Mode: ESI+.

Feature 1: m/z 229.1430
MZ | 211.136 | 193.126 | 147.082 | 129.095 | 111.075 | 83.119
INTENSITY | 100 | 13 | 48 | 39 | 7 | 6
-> Likely formula C12H20O4 ([M+H]+, ion C12H21O4+). tR 480 s.

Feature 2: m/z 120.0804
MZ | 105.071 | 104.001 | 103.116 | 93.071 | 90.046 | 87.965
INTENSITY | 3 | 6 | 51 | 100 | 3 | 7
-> Best ion formula, uncertain: C8H10N+. tR 496 s.
Fragment ions: 93.071 = C7H9+ (loss of HCN)

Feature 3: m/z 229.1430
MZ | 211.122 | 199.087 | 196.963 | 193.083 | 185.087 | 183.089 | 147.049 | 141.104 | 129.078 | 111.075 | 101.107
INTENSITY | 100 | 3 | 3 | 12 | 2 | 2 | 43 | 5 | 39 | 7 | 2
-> Ion formula C12H21O4+; adduct and structure open. A better scan would help confirm this. Some main peaks are unassigned, so the spectrum may be mixed. tR 493 s.

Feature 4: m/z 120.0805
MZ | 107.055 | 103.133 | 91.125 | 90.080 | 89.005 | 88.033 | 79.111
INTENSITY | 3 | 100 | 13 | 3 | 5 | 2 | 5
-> Best ion formula, uncertain: C8H10N+. A better scan would help confirm this. Some main peaks are unassigned, so the spectrum may be mixed. tR 495 s.

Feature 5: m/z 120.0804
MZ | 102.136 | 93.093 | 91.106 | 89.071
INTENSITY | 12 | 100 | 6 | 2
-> Best ion formula, uncertain: C8H10N+. A better scan would help confirm this. Some main peaks are unassigned, so the spectrum may be mixed. tR 493 s.

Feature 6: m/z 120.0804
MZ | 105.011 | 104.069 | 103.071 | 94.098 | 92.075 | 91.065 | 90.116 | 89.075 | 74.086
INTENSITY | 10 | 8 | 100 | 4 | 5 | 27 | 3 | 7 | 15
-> Best ion formula, uncertain: C8H10N+. A better scan would help confirm this. Some main peaks are unassigned, so the spectrum may be mixed. tR 494 s.

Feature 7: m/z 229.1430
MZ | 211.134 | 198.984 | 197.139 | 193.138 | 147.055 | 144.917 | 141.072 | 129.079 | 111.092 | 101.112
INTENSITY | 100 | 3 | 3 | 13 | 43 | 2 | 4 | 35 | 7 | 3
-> Likely formula C12H20O4 ([M+H]+, ion C12H21O4+). tR 491 s.
Fragment ions: 211.134 = C12H19O3+ (loss of H2O)

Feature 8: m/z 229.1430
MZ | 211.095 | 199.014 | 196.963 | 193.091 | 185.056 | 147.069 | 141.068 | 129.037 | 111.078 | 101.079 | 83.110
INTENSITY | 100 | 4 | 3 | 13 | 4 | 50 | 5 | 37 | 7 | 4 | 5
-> Ion formula C12H21O4+; adduct and structure open. A better scan would help confirm this. Some main peaks are unassigned, so the spectrum may be mixed. tR 496 s.

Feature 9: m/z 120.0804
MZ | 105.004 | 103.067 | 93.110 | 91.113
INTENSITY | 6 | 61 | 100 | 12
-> Best ion formula, uncertain: C8H10N+. A better scan would help confirm this. Some main peaks are unassigned, so the spectrum may be mixed. tR 489 s.

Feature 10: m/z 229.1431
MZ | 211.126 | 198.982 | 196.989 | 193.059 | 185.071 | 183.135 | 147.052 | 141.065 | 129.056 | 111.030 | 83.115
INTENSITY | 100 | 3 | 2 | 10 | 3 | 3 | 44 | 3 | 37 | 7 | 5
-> Best ion formula, uncertain: C12H21O4+. A better scan would help confirm this. Some main peaks are unassigned, so the spectrum may be mixed. tR 495 s.

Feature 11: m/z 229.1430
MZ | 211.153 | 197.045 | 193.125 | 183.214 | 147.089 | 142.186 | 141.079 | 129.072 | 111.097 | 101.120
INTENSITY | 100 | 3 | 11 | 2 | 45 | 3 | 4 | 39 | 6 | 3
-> Best ion formula, uncertain: C12H21O4+. A better scan would help confirm this. Some main peaks are unassigned, so the spectrum may be mixed. tR 478 s.

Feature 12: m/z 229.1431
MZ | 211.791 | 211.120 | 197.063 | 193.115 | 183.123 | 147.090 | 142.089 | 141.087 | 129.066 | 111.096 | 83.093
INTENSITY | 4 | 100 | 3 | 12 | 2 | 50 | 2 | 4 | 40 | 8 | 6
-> Best ion formula, uncertain: C12H21O4+. A better scan would help confirm this. Some main peaks are unassigned, so the spectrum may be mixed. tR 489 s.

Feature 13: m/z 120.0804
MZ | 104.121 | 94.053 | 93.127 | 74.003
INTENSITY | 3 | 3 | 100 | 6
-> Best ion formula, uncertain: C8H10N+. Some main peaks are unassigned, so the spectrum may be mixed. tR 480 s.

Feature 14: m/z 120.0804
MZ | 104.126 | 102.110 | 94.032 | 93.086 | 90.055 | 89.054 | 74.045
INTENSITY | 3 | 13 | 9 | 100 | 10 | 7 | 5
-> Best ion formula, uncertain: C8H10N+. A better scan would help confirm this. Some main peaks are unassigned, so the spectrum may be mixed. tR 492 s.

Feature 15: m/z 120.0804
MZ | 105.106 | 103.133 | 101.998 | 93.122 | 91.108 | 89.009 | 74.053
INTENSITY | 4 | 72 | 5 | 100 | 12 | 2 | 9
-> Best ion formula, uncertain: C8H10N+. A better scan would help confirm this. Some main peaks are unassigned, so the spectrum may be mixed. tR 478 s.

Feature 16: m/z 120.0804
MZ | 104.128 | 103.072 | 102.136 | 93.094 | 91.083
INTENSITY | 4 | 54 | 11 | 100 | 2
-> Best ion formula, uncertain: C8H10N+. A better scan would help confirm this. Some main peaks are unassigned, so the spectrum may be mixed. tR 487 s.

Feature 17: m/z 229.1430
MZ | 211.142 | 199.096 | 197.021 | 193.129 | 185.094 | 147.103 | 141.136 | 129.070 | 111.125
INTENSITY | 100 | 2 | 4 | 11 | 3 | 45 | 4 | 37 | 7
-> Best ion formula, uncertain: C12H21O4+. A better scan would help confirm this. Some main peaks are unassigned, so the spectrum may be mixed. tR 492 s.

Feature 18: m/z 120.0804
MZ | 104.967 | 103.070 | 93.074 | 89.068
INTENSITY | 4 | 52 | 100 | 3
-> Best ion formula, uncertain: C8H10N+. A better scan would help confirm this. Some main peaks are unassigned, so the spectrum may be mixed. tR 490 s.

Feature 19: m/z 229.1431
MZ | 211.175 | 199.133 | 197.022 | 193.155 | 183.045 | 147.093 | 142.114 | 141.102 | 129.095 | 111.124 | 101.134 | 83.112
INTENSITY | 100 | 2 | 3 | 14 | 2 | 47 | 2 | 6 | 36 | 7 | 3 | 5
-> Best ion formula, uncertain: C12H21O4+. A better scan would help confirm this. Some main peaks are unassigned, so the spectrum may be mixed. tR 490 s.

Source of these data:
Organism: Homo sapiens
Mass spectrometer: LTQ Orbitrap Velos (Thermo Scientific)
Sample metadata: material: maternal plasma
Dataset: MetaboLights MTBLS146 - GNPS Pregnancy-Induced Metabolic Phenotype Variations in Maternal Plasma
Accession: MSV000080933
